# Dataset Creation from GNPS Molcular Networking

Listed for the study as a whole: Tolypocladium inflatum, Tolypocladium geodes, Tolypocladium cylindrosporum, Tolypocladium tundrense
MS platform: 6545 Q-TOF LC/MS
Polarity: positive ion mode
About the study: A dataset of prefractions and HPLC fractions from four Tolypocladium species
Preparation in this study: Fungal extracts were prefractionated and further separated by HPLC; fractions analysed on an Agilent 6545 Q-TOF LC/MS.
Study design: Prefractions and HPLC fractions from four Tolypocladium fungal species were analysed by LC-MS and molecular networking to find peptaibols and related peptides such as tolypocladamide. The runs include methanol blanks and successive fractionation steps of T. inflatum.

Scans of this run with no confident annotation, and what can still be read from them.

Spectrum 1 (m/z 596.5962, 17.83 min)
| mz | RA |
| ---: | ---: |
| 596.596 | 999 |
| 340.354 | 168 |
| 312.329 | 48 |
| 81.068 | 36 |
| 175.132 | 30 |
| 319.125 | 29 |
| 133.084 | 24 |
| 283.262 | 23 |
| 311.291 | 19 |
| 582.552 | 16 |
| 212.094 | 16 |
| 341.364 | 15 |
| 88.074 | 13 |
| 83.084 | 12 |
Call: Composition C38H78NO3+; not identified further. This scan alone may not settle the call.

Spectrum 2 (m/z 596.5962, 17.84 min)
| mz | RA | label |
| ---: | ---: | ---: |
| 283.262 | 999 | C18H35O2+ |
| 340.357 | 890 | C22H46NO+ |
| 312.325 | 519 | C20H42NO+ |
| 341.360 | 399 |  |
| 311.292 | 305 |  |
| 596.597 | 260 | C38H78NO3+ (precursor) |
| 313.326 | 245 |  |
| 358.368 | 235 | C22H48NO2+ |
| 57.070 | 185 | C4H9+ |
| 284.266 | 183 |  |
| 102.091 | 151 | C5H12NO+ |
| 88.075 | 140 | C4H10NO+ |
| 342.361 | 105 |  |
| 95.084 | 103 |  |
Call: Ion formula probably C38H78NO3+. Estimated probability 0.59.

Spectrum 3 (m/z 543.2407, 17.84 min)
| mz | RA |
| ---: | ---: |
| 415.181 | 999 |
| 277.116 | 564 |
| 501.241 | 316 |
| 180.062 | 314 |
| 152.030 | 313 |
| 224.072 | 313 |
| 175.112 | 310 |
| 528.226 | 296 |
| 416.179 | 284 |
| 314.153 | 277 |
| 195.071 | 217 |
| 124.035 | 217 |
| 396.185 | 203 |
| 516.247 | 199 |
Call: No confident formula. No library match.

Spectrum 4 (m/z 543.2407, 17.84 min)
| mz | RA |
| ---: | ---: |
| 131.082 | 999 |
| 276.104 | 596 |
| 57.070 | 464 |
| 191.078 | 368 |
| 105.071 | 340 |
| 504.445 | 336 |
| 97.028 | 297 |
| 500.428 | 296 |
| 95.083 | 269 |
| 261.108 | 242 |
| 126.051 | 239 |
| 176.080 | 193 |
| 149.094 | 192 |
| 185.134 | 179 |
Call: Small ions: 105.071 C8H9+, 57.070 C4H9+. No confident formula. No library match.

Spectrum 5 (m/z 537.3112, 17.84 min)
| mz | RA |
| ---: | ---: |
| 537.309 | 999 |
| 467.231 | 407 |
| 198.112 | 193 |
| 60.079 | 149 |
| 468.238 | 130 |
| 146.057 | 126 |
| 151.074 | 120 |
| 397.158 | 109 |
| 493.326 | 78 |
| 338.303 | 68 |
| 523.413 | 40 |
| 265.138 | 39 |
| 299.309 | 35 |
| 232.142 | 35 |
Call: Composition C33H46O4P+; not identified further. This scan alone may not settle the call.

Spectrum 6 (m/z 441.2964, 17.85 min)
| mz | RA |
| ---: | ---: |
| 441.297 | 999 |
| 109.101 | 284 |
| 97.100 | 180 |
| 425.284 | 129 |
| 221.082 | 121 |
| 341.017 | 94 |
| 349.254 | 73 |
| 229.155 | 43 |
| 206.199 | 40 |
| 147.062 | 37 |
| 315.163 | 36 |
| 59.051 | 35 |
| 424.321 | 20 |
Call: Ion formula probably C26H42NaO4+. This scan alone may not settle the call.

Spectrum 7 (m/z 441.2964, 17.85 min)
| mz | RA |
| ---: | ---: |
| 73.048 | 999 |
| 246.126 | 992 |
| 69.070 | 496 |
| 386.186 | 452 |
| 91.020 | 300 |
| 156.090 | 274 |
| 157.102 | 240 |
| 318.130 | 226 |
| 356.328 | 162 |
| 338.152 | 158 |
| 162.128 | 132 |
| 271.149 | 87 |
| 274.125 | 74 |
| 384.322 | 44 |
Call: Ion formula probably C26H42NaO4+. This scan alone may not settle the call. Much of the strong signal is not assigned to this ion.

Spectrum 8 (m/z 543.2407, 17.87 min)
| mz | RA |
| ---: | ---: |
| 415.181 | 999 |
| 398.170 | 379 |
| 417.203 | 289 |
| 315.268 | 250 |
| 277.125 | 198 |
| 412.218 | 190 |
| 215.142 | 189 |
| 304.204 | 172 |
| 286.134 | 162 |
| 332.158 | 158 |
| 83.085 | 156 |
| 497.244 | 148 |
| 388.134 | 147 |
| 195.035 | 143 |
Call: Small ions: 83.085 C6H11+. No confident formula. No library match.

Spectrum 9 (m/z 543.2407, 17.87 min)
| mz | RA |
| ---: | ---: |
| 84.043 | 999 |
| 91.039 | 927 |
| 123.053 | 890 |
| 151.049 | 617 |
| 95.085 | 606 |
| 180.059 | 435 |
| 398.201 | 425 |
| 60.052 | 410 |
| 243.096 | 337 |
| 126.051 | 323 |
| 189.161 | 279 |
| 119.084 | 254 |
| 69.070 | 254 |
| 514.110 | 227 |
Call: Small ions: 95.085 C7H11+, 91.039 C3H7O3+, 69.070 C5H9+. No confident formula. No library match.

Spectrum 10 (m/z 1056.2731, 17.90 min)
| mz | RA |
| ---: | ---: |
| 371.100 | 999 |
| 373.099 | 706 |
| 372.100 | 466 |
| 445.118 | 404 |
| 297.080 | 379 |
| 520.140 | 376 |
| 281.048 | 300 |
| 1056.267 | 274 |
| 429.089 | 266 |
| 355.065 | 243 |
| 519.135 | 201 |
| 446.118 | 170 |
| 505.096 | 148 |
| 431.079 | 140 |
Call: Likely siloxane background ion. This scan alone may not settle the call. Estimated probability 0.93.

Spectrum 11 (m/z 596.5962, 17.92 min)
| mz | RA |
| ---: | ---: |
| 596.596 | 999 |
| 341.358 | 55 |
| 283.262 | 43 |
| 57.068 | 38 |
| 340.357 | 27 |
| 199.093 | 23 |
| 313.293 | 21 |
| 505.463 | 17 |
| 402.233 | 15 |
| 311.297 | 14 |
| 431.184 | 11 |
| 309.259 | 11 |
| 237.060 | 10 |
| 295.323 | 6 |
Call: Composition C38H78NO3+; not identified further. This scan alone may not settle the call.

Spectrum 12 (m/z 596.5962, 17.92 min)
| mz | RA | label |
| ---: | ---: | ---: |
| 340.356 | 999 | C22H46NO+ |
| 283.262 | 741 | C18H35O2+ |
| 102.090 | 299 |  |
| 311.294 | 267 | C20H39O2+ |
| 312.327 | 247 | C20H42NO+ |
| 57.069 | 178 | C4H9+ |
| 284.264 | 171 |  |
| 596.600 | 129 | C38H78NO3+ (precursor) |
| 341.363 | 104 |  |
| 88.075 | 76 | C4H10NO+ |
| 358.367 | 74 | C22H48NO2+ |
| 313.330 | 72 |  |
| 326.305 | 63 | C20H40NO2+ |
| 189.076 | 60 |  |
Call: Ion formula probably C38H78NO3+. Estimated probability 0.59.

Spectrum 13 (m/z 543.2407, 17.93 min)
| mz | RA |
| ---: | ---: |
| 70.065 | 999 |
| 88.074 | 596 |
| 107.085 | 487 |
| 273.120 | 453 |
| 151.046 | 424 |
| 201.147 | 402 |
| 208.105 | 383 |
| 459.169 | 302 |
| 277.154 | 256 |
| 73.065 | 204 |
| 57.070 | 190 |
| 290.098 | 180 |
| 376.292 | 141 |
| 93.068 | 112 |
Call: Small ions: 107.085 C8H11+, 73.065 C4H9O+, 70.065 C4H8N+, 57.070 C4H9+. No confident formula. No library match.

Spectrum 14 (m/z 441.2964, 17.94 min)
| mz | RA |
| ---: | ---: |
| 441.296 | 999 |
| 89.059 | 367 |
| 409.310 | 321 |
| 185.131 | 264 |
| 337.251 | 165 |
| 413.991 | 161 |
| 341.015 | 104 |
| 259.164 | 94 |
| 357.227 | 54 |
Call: Ion formula probably C26H42NaO4+. Class: Benzene and substituted derivatives. This scan alone may not settle the call. Estimated probability 0.77.
Chance of each structure for C26H42O4 [M+Na]+: Diisononyl phthalate, CC(C)CCCCCCOC(=O)c1ccccc1C(=O)OCCCCCCC(C)C: 30%; Bis(3,5,5-trimethylhexyl) phthalate, CC(CCOC(=O)c1ccccc1C(=O)OCCC(C)CC(C)(C)C)CC(C)(C)C: 3%; not listed: 67%

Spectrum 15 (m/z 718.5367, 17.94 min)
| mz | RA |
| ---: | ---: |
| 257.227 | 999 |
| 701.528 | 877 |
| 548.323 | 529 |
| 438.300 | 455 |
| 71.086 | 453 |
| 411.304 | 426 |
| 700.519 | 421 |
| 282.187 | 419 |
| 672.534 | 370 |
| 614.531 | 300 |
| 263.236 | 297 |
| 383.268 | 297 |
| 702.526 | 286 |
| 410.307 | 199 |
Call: Neutral losses: CH2O2 to 672.534. Small ions: 71.086 C5H11+. No confident formula. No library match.

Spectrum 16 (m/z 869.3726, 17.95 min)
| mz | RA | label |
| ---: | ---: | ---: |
| 869.369 | 999 | C53H59O7P2+ (precursor) |
| 119.085 | 630 | C9H11+ |
| 184.069 | 149 |  |
| 341.126 | 113 | C13H27O6P2+ |
| 133.099 | 103 |  |
| 430.190 | 99 |  |
| 175.131 | 91 |  |
| 396.241 | 88 | C22H37O4P+• |
| 89.059 | 79 |  |
| 751.289 | 76 |  |
| 633.209 | 75 |  |
| 405.285 | 55 |  |
| 791.353 | 51 |  |
| 365.218 | 45 |  |
Call: C53H59O7P2+; most likely C53H58O7P2 as [M+H]+. No structure assigned. This scan alone may not settle the call. Estimated probability 0.74.
Chance of each structure for C53H58O7P2 [M+H]+: CC(C)(c1ccccc1)c1ccc(OP2OCC3(CO2)COP(=O)(Oc2ccc(C(C)(C)c4ccccc4)cc2C(C)(C)c2ccccc2)OC3)c(C(C)(C)c2ccccc2)c1 (in silico): 11%; not listed: 89%

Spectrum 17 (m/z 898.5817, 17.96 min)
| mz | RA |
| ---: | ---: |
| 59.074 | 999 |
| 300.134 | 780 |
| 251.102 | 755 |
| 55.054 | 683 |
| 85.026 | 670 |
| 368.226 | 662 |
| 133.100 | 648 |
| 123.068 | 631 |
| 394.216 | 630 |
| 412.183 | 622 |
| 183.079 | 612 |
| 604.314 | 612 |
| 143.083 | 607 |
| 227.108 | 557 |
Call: Small ions: 55.054 C4H7+. No confident formula. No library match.

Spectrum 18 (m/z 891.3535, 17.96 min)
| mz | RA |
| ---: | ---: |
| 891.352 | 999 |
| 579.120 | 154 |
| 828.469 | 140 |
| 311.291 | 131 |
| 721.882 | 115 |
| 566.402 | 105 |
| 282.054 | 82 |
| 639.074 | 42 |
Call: Ion formula probably C53H58NaO7P2+. Another ion of the same compound would help confirm this.

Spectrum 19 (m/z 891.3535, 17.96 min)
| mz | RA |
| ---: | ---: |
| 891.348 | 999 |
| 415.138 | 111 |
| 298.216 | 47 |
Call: C53H58NaO7P2+; most likely C53H58O7P2 as [M+Na]+. No structure assigned. Another ion of the same compound would help confirm this. Estimated probability 0.74.

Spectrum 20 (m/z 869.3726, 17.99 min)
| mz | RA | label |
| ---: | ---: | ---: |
| 119.085 | 999 | C9H11+ |
| 633.212 | 166 |  |
| 673.241 | 156 |  |
| 341.127 | 137 | C13H27O6P2+ |
| 120.088 | 131 |  |
| 91.054 | 117 | C7H7+ |
| 869.368 | 91 | C53H59O7P2+ (precursor) |
| 634.224 | 87 |  |
| 674.248 | 84 |  |
| 395.237 | 80 | C29H31O+ |
| 263.081 | 75 | C7H21O6P2+ |
| 396.239 | 65 |  |
| 752.292 | 59 |  |
| 791.327 | 54 | C47H53O7P2+ loss of C6H6 |
Call: C53H59O7P2+; most likely C53H58O7P2 as [M+H]+. No structure assigned. Estimated probability 0.75.
Chance of each structure for C53H58O7P2 [M+H]+: CC(C)(c1ccccc1)c1ccc(OP2OCC3(CO2)COP(=O)(Oc2ccc(C(C)(C)c4ccccc4)cc2C(C)(C)c2ccccc2)OC3)c(C(C)(C)c2ccccc2)c1 (in silico): 15%; not listed: 85%

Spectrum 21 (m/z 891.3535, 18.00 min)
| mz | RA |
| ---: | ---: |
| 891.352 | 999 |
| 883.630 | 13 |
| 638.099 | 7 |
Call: Ion formula probably C53H58NaO7P2+. Another ion of the same compound would help confirm this.

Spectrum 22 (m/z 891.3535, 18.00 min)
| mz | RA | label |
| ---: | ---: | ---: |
| 891.352 | 999 | C53H58NaO7P2+ (precursor) |
| 57.034 | 682 | C3H5O+ |
| 415.138 | 625 |  |
| 499.198 | 550 |  |
| 146.062 | 407 |  |
| 292.114 | 348 |  |
| 500.196 | 242 |  |
| 162.986 | 227 |  |
| 363.195 | 222 |  |
| 416.138 | 219 |  |
| 275.141 | 211 |  |
| 115.076 | 210 | C6H11O2+ |
| 625.399 | 206 |  |
| 587.308 | 171 |  |
Call: C53H58NaO7P2+; most likely C53H58O7P2 as [M+Na]+. No structure assigned. Another ion of the same compound would help confirm this. Estimated probability 0.74.

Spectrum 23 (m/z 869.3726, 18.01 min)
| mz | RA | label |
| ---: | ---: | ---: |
| 869.372 | 999 | C53H59O7P2+ (precursor) |
| 119.085 | 143 | C9H11+ |
| 751.291 | 85 |  |
| 752.303 | 61 |  |
| 459.205 | 58 |  |
| 395.236 | 55 |  |
| 91.054 | 53 | C7H7+ |
| 633.215 | 40 |  |
| 366.230 | 32 | C21H35O3P+• |
| 791.328 | 30 | C47H53O7P2+ loss of C6H6 |
| 792.317 | 26 |  |
| 396.240 | 24 |  |
| 365.221 | 22 |  |
| 415.314 | 21 |  |
Call: C53H59O7P2+; most likely C53H58O7P2 as [M+H]+. No structure assigned. This scan alone may not settle the call. Estimated probability 0.74.
Chance of each structure for C53H58O7P2 [M+H]+: CC(C)(c1ccccc1)c1ccc(OP2OCC3(CO2)COP(=O)(Oc2ccc(C(C)(C)c4ccccc4)cc2C(C)(C)c2ccccc2)OC3)c(C(C)(C)c2ccccc2)c1 (in silico): 11%; not listed: 89%

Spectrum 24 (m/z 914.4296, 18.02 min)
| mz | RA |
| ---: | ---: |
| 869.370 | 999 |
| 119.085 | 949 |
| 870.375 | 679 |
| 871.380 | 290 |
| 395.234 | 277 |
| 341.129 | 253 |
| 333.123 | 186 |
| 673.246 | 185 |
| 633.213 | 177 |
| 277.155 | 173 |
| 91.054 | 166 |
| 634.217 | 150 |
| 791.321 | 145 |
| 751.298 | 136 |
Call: Neutral losses: C2H7N to 869.370. Small ions: 119.085 C9H11+, 91.054 C7H7+. No confident formula. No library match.

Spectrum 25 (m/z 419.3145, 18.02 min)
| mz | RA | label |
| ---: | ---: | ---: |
| 71.085 | 999 | C5H11+ |
| 149.022 | 979 |  |
| 57.070 | 638 | C4H9+ |
| 85.101 | 568 | C6H13+ |
| 150.026 | 124 |  |
| 72.088 | 104 |  |
| 58.066 | 104 |  |
| 65.037 | 92 |  |
| 127.146 | 82 |  |
| 220.092 | 62 |  |
| 109.100 | 61 |  |
| 331.964 | 56 |  |
| 135.118 | 44 |  |
| 245.148 | 24 |  |
Call: C26H43O4+; most likely C26H42O4 as [M+H]+. No structure assigned. Class: Benzene and substituted derivatives. This scan alone may not settle the call. Estimated probability 0.78.
Chance of each structure for C26H42O4 [M+H]+: Diisononyl phthalate, CC(C)CCCCCCOC(=O)c1ccccc1C(=O)OCCCCCCC(C)C: 9%; Octyl decyl phthalate, CCCCCCCCCCOC(=O)c1ccccc1C(=O)OCCCCCCCC: 4%; 2-octadecoxycarbonylbenzoic acid, CCCCCCCCCCCCCCCCCCOC(=O)c1ccccc1C(=O)O: 3%; not listed: 84%

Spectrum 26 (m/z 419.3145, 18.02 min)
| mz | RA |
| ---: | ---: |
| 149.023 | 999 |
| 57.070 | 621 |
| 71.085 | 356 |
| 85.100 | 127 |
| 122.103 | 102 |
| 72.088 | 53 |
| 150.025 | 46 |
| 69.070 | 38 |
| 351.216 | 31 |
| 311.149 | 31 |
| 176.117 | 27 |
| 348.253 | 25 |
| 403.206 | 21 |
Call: Tentative formulas, best first: C26H43O4+ (score 0.79, explains 53%). If right, neutral C26H42O4, [M+H]+. Assuming C26H43O4+: main product ions: 149.023 C8H5O3+, 71.085 C5H11+, 57.070 C4H9+. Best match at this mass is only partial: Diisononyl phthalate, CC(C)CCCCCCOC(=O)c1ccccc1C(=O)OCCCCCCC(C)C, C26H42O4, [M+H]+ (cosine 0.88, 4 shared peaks).

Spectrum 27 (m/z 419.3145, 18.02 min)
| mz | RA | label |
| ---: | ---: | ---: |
| 149.022 | 999 | C8H5O3+ |
| 121.027 | 832 | C7H5O2+ |
| 57.070 | 804 | C4H9+ |
| 141.069 | 286 | C11H9+ |
| 77.039 | 281 | C6H5+ |
| 58.995 | 279 |  |
| 65.038 | 278 | C5H5+ |
| 71.086 | 226 | C5H11+ |
| 85.101 | 204 | C6H13+ |
| 91.052 | 167 |  |
| 88.075 | 152 |  |
| 258.090 | 134 |  |
| 69.071 | 132 | C5H9+ |
| 93.033 | 118 | C6H5O+ |
Call: Tentatively Diisononyl phthalate, CC(C)CCCCCCOC(=O)c1ccccc1C(=O)OCCCCCCC(C)C or a related isomer (C26H42O4, [M+H]+). Class: Benzene and substituted derivatives. Estimated probability 0.56.
Chance of each structure for C26H42O4 [M+H]+: Diisononyl phthalate, CC(C)CCCCCCOC(=O)c1ccccc1C(=O)OCCCCCCC(C)C: 56%; CC(C)CCCCCCCOC(=O)c1ccccc1C(=O)OCCCCCC(C)C: 6%; Dinonyl phthalate, CCCCCCCCCOC(=O)c1ccccc1C(=O)OCCCCCCCCC: 5%; Bis(3,5,5-trimethylhexyl) phthalate, CC(CCOC(=O)c1ccccc1C(=O)OCCC(C)CC(C)(C)C)CC(C)(C)C: 5%; CC(C)CCCCCCCCOC(=O)c1ccccc1C(=O)OCCCCC(C)C: 4%; not listed: 24%

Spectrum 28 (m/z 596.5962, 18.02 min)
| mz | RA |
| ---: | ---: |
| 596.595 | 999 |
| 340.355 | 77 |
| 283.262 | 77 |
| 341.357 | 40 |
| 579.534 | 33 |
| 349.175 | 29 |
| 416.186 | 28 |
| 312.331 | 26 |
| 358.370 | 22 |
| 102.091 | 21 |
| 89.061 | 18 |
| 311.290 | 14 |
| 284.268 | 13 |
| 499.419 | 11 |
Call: Composition C38H78NO3+; not identified further. This scan alone may not settle the call.

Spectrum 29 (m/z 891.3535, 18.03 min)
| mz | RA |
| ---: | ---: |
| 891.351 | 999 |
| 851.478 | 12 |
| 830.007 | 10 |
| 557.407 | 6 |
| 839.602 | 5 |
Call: Ion formula probably C53H58NaO7P2+. Another ion of the same compound would help confirm this.
